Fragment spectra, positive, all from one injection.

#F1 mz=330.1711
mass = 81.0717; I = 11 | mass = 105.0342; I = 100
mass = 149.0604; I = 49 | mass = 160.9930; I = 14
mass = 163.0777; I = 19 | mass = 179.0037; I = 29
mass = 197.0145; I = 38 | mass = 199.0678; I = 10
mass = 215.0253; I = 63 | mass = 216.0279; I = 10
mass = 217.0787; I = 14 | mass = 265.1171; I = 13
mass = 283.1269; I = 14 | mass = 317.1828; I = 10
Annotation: Fragments with one fitting formula: 81.0717 C6H9+. Formula: undetermined. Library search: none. Retention 394 s.

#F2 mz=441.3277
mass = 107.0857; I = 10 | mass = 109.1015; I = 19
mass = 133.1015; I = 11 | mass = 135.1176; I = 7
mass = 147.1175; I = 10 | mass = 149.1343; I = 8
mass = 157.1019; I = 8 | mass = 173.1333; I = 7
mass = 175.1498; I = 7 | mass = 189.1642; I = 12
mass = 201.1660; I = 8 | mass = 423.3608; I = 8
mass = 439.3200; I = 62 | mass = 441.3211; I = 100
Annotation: Fragments with one fitting formula: 149.1343 C11H17+. Formula: undetermined. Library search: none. Retention 498 s.

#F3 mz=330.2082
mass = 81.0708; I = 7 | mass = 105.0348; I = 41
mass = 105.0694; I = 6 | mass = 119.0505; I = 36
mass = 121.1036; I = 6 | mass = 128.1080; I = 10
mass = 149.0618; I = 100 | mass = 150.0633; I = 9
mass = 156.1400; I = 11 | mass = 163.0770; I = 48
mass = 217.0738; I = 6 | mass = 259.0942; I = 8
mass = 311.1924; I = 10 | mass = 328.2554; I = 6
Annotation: Likely formula C18H29NO3 ([M+Na]+, ion C18H29NNaO3+). Another ion of the same compound would help confirm this. Retention 380 s.

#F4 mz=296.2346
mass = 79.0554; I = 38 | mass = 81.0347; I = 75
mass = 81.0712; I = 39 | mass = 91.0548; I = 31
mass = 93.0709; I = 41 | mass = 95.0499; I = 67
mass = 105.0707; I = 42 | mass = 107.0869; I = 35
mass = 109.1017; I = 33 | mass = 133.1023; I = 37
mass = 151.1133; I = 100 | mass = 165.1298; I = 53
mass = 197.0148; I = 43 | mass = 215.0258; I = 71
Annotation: Fragments with one fitting formula: 107.0869 C8H11+, 93.0709 C7H9+, 81.0712 C6H9+, 79.0554 C6H7+. Formula: undetermined. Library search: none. Retention 406 s.

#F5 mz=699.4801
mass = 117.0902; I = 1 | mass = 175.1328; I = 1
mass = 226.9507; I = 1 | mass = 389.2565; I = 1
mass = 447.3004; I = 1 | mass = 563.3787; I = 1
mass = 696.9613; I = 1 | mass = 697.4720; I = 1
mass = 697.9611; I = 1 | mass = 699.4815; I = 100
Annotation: Tentative composition C38H69NO8P+. What was isolated is the M+1 isotope of that ion. Retention 541 s.

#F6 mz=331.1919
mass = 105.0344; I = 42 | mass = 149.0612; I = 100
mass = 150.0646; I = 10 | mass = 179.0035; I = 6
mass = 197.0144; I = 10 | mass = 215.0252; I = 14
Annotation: Assigned ions: 149.0612 C9H9O2+, 105.0344 C7H5O+. [M+Na]+ of C18H28O4; best candidate, uncertain: 2-(2-heptoxyethoxy)ethyl benzoate, CCCCCCCOCCOCCOC(=O)c1ccccc1. Retention 356 s.
Candidates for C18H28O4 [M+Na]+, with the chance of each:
2-(2-heptoxyethoxy)ethyl benzoate, CCCCCCCOCCOCCOC(=O)c1ccccc1, p=0.56
none of these, p=0.44

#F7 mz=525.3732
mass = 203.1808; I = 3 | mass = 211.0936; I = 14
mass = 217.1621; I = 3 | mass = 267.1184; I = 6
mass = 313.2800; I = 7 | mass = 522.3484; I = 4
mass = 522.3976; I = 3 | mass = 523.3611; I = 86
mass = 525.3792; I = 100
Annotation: Likely formula C28H54O7 ([M+Na]+, ion C28H54NaO7+). Retention 512 s.

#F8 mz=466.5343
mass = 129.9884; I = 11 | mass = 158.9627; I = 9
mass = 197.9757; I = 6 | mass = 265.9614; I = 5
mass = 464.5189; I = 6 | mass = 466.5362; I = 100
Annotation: Reads as inorganic or metal-containing ion. This scan alone may not settle the call. Retention 670 s.

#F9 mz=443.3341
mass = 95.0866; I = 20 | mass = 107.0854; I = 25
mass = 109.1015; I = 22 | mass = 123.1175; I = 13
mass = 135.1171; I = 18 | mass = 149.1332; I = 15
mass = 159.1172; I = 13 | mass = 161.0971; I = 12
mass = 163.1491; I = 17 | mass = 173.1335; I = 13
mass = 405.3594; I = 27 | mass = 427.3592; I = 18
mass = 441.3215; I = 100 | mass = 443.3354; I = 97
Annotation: Fragments with one fitting formula: 163.1491 C12H19+, 95.0866 C7H11+. Formula: undetermined. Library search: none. Retention 499 s.

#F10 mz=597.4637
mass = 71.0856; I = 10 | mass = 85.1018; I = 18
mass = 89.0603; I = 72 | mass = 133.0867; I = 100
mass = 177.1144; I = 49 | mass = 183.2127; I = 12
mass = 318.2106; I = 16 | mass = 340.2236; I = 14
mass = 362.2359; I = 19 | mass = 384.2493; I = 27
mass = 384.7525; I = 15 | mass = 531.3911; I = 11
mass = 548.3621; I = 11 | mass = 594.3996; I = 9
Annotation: Tentative composition C31H65O10+. The call may need more than this one scan. Retention 444 s.
Candidates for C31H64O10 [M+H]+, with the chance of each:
CCCCOC(C)COC(C)COC(C)COC(C)COC(C)COC(C)COC(C)COC(C)COC(C)CO, p=0.07
CCCCOCC(C)OCC(C)OCC(C)OCC(C)OCC(C)OCC(C)OCC(C)OCC(C)OCC(C)O, p=0.07
none of these, p=0.86

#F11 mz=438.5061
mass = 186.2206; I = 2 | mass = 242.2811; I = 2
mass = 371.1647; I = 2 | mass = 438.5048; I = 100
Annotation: [M]+ of C30H64N; a weak lead is Dimethyl-ditetradecylammonium, CCCCCCCCCCCCCC[N+](C)(C)CCCCCCCCCCCCCC or something close to it. Retention 649 s.

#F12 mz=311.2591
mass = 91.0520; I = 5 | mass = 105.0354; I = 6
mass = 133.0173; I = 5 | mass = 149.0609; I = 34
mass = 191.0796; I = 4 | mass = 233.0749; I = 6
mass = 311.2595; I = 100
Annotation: Ranked ion formulas (unconfirmed): C19H35O3+ (49% of fragment height). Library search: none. Retention 441 s.

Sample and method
Source: Homo sapiens
MS platform: impact
Study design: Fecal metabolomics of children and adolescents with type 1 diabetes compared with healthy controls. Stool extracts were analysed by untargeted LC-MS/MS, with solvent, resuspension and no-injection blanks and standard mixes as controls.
Sample metadata: extract: methanol-water (1:1); clinical group: type 1 diabetes; material: feces; method: C18 reverse phase, positive ESI, Bruker Maxis Impact
Title: SEED Grants - - Fecal
Accession: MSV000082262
